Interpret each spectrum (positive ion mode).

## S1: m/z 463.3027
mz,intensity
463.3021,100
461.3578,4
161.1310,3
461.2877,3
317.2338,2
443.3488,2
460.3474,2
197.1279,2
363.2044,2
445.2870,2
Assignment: Best ion formula, uncertain: C25H44NaO6+. Another ion of the same compound would help confirm this. It comes off at 6.3 min.

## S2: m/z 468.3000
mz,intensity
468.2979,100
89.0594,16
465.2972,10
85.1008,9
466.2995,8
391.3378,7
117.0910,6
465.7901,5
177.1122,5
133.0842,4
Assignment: Low-mass fragments fit 117.0910 C6H13O2+, 89.0594 C4H9O2+, 85.1008 C6H13+. Often a marker: 89.0594 (polyethylene glycol unit); isomers are possible. It comes off at 6.3 min.

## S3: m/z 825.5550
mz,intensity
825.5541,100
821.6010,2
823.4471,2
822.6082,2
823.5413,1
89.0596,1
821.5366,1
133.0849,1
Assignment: Best ion formula, uncertain: C40H82NaO15+. Another ion of the same compound would help confirm this. It comes off at 6.3 min.

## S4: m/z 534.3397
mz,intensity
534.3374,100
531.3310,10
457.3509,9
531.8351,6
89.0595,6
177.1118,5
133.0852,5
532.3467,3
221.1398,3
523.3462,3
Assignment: Low-mass fragments fit 89.0595 C4H9O2+. Often a marker: 89.0595 (polyethylene glycol unit); isomers are possible. It comes off at 6.3 min.

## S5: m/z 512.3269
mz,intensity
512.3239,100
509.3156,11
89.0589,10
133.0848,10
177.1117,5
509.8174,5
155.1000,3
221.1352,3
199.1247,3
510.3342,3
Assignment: Low-mass fragments fit 89.0589 C4H9O2+. Often a marker: 89.0589 (polyethylene glycol unit); isomers are possible. It comes off at 6.3 min.

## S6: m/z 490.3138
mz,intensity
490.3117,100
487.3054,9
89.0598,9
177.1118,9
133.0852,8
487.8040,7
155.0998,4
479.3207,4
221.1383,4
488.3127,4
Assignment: Low-mass fragments fit 89.0598 C4H9O2+. Often a marker: 89.0598 (polyethylene glycol unit); isomers are possible. It comes off at 6.3 min.

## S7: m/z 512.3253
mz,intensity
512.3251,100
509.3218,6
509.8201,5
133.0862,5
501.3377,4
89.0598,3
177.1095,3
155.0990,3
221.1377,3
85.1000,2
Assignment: Low-mass fragments fit 133.0862 C6H13O3+, 89.0598 C4H9O2+. Often a marker: 133.0862 (polyethylene glycol unit), 89.0598 (polyethylene glycol unit); isomers are possible. It comes off at 6.3 min.

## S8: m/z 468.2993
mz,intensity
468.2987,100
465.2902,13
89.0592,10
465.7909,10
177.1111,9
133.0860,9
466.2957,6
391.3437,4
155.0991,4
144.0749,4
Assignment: Low-mass fragments fit 133.0860 C6H13O3+, 89.0592 C4H9O2+. Often a marker: 133.0860 (polyethylene glycol unit), 89.0592 (polyethylene glycol unit); isomers are possible. It comes off at 6.4 min.

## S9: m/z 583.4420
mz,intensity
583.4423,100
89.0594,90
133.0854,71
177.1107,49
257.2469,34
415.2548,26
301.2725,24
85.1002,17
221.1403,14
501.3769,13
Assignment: Tentatively Polidocanol, CCCCCCCCCCCCOCCOCCOCCOCCOCCOCCOCCOCCOCCO or a related isomer (C30H62O10, [M+H]+). Likely class: Organooxygen compounds. It comes off at 6.4 min.
Peaks:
  583.4423 precursor
  501.3769 C28H53O7+ (C2H10O3 lost)
  301.2725 C18H37O3+
  257.2469 C16H33O2+
  177.1107 C8H17O4+
  133.0854 C6H13O3+
  89.0594 C4H9O2+
  85.1002 C6H13+
Candidates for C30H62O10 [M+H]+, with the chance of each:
  Polidocanol, CCCCCCCCCCCCOCCOCCOCCOCCOCCOCCOCCOCCOCCO 0.58
  other 0.42

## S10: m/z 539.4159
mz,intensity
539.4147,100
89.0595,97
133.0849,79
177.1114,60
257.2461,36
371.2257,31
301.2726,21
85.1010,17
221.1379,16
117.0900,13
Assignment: Tentatively Octaethylene glycol monododecyl ether, CCCCCCCCCCCCOCCOCCOCCOCCOCCOCCOCCOCCO or a related isomer (C28H58O9, [M+H]+). It comes off at 6.5 min.
Peaks:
  539.4147 precursor
  371.2257 C16H35O9+
  301.2726 C18H37O3+
  257.2461 C16H33O2+
  221.1379 C10H21O5+
  177.1114 C8H17O4+
  133.0849 C6H13O3+
  117.0900 C6H13O2+
  89.0595 C4H9O2+
  85.1010 C6H13+
Candidates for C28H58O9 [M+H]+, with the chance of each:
  Octaethylene glycol monododecyl ether, CCCCCCCCCCCCOCCOCCOCCOCCOCCOCCOCCOCCO 0.51
  other 0.49

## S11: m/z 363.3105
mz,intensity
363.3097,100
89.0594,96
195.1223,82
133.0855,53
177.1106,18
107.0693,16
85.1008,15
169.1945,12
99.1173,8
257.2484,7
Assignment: Tentatively 3,6,9,12-Tetraoxatetracosan-1-ol, CCCCCCCCCCCCOCCOCCOCCOCCO or a related isomer (C20H42O5, [M+H]+). It comes off at 6.5 min.
Peaks:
  363.3097 precursor
  195.1223 C8H19O5+
  169.1945 C12H25+
  107.0693 C4H11O3+
  99.1173 C7H15+
  85.1008 C6H13+
Candidates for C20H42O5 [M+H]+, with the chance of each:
  3,6,9,12-Tetraoxatetracosan-1-ol, CCCCCCCCCCCCOCCOCCOCCOCCO 0.41
  other 0.59

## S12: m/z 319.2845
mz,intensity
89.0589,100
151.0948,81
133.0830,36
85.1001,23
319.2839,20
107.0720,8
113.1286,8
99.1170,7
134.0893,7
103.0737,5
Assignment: C18H39O4+; most likely C18H38O4 as [M+H]+. No structure assigned. A better scan would help confirm this. It comes off at 6.5 min.
Peaks:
  319.2839 precursor
  99.1170 C7H15+
  85.1001 C6H13+

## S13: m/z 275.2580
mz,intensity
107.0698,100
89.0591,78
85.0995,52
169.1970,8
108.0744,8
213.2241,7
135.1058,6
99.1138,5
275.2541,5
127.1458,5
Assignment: C16H35O3+; most likely C16H34O3 as [M+H]+. No structure assigned. A better scan would help confirm this. It comes off at 6.5 min.
Peaks:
  275.2541 precursor
  107.0698 C4H11O3+
Candidates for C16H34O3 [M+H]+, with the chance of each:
  2-(2-dodecoxyethoxy)ethanol, CCCCCCCCCCCCOCCOCCO 0.31
  other 0.69

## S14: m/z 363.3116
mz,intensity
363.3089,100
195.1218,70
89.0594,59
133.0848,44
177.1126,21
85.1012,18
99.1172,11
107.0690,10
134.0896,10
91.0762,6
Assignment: Tentatively 3,6,9,12-Tetraoxatetracosan-1-ol, CCCCCCCCCCCCOCCOCCOCCOCCO or a related isomer (C20H42O5, [M+H]+). It comes off at 6.5 min.
Peaks:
  363.3089 precursor
  195.1218 C8H19O5+
  107.0690 C4H11O3+
  99.1172 C7H15+
  85.1012 C6H13+
Candidates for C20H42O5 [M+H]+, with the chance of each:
  3,6,9,12-Tetraoxatetracosan-1-ol, CCCCCCCCCCCCOCCOCCOCCOCCO 0.40
  other 0.60

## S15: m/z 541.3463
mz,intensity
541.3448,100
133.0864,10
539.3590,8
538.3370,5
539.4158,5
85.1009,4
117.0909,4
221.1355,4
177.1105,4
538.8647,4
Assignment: Low-mass fragments fit 117.0909 C6H13O2+, 85.1009 C6H13+. It comes off at 6.5 min.

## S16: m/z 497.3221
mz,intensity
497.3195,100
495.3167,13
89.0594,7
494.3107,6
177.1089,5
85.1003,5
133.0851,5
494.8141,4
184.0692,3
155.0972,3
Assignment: Low-mass fragments fit 89.0594 C4H9O2+, 85.1003 C6H13+. Often a marker: 89.0594 (polyethylene glycol unit); isomers are possible. It comes off at 6.5 min.

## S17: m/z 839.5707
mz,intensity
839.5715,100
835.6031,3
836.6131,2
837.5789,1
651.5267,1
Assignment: Best ion formula, uncertain: C41H84NaO15+. Another ion of the same compound would help confirm this. It comes off at 6.6 min.

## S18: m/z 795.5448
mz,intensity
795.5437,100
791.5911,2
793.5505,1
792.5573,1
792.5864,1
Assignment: Best ion formula, uncertain: C39H80NaO14+. Another ion of the same compound would help confirm this. It comes off at 6.6 min.

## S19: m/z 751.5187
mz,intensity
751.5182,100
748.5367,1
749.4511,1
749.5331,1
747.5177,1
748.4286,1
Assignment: Best ion formula, uncertain: C37H76NaO13+. Another ion of the same compound would help confirm this. It comes off at 6.6 min.

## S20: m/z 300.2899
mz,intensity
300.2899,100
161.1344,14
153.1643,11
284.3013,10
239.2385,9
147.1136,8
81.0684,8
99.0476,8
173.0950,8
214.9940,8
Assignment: Best ion formula, uncertain: C18H38NO2+. It comes off at 6.6 min.

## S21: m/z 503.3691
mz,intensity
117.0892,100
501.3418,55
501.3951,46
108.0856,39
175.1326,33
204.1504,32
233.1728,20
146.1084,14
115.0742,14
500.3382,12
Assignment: Unknown. It comes off at 6.6 min.

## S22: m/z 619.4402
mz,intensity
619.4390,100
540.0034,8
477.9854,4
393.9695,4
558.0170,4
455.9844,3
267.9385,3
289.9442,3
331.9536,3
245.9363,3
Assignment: The ion is C31H64NaO10+. Another ion of the same compound would help confirm this. It comes off at 6.7 min.

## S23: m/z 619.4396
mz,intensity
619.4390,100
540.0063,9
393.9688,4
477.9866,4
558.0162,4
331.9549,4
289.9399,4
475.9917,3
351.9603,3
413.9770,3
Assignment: Best ion formula, uncertain: C31H64NaO10+. Another ion of the same compound would help confirm this. It comes off at 6.7 min.

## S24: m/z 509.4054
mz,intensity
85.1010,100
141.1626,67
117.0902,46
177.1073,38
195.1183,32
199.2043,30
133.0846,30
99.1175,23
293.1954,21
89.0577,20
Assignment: C27H57O8+; most likely C27H56O8 as [M+H]+. No structure assigned. A better scan would help confirm this. It comes off at 6.7 min.
Peaks:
  293.1954 C14H29O6+
  199.2043 C13H27O+
  141.1626 C10H21+
  117.0902 C6H13O2+
  99.1175 C7H15+
  85.1010 C6H13+

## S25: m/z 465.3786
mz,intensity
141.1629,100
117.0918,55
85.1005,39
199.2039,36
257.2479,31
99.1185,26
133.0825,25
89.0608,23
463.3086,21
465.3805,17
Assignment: Best ion formula, uncertain: C25H53O7+. A better scan would help confirm this. It comes off at 6.7 min.

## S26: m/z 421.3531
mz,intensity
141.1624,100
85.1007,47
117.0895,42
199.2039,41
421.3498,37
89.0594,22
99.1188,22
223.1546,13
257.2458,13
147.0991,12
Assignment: C23H49O6+; most likely C23H48O6 as [M+H]+. No structure assigned. A better scan would help confirm this. It comes off at 6.7 min.
Peaks:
  421.3498 precursor
  257.2458 C16H33O2+
  141.1624 C10H21+
  85.1007 C6H13+

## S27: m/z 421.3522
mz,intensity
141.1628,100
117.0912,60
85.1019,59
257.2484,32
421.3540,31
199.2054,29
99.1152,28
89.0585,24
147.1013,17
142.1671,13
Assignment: C23H49O6+; most likely C23H48O6 as [M+H]+. No structure assigned. A better scan would help confirm this. It comes off at 6.7 min.
Peaks:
  421.3540 precursor
  199.2054 C13H27O+
  147.1013 C7H15O3+
  141.1628 C10H21+
  117.0912 C6H13O2+

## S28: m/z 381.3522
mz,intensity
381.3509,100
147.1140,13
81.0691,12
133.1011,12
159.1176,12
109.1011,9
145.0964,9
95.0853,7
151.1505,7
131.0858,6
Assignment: The ion is C28H45+. A better scan would help confirm this. It comes off at 6.7 min.

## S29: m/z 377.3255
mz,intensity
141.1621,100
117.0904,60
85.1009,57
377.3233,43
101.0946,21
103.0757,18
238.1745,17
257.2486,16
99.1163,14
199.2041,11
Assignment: Best ion formula, uncertain: C21H45O5+. A better scan would help confirm this. It comes off at 6.8 min.

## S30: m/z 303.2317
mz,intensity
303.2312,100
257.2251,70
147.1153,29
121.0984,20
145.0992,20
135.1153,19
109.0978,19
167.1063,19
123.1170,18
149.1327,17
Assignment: The ion is C20H31O2+. It comes off at 6.8 min.

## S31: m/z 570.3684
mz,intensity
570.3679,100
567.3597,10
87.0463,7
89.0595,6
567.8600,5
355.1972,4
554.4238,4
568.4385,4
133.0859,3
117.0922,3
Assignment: Low-mass fragments fit 133.0859 C6H13O3+, 89.0595 C4H9O2+. Often a marker: 133.0859 (polyethylene glycol unit), 89.0595 (polyethylene glycol unit); isomers are possible. It comes off at 6.8 min.

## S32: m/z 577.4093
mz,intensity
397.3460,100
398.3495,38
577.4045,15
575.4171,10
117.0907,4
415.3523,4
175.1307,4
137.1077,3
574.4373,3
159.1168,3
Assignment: Best ion formula, uncertain: C34H57O7+. A better scan would help confirm this. It comes off at 6.8 min.
Peaks:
  577.4045 precursor
  397.3460 C28H45O+
  117.0907 C6H13O2+
Candidates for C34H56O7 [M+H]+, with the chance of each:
  CC1CCC2(CC3CC4C5CCC6CC(OC7OC(CO)C(O)C(O)C7O)CCC6(C)C5CCC4(C)C3C2C)OC1 0.10
  CC(C)C(C)CCC(C)C1CCC2C3CC=C4CC(OC5OC(CO)C(O)C(O)C5O)CCC4(C)C3C(=O)CC12C 0.09
  other 0.81

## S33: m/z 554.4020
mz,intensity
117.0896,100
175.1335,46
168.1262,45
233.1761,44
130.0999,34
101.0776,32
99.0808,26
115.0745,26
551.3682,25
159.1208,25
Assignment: Low-mass fragments fit 99.0808 C6H11O+. It comes off at 6.8 min.

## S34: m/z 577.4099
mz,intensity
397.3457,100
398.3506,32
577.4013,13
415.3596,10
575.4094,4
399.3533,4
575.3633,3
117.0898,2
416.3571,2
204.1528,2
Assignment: Best ion formula, uncertain: C34H57O7+. A better scan would help confirm this. It comes off at 6.8 min.
Peaks:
  577.4013 precursor
  397.3457 C28H45O+
Candidates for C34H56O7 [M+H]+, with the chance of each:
  CC1CCC2(CC3CC4C5CCC6CC(OC7OC(CO)C(O)C(O)C7O)CCC6(C)C5CCC4(C)C3C2C)OC1 0.10
  CC(C)C(C)CCC(C)C1CCC2C3CC=C4CC(OC5OC(CO)C(O)C(O)C5O)CCC4(C)C3C(=O)CC12C 0.09
  other 0.81
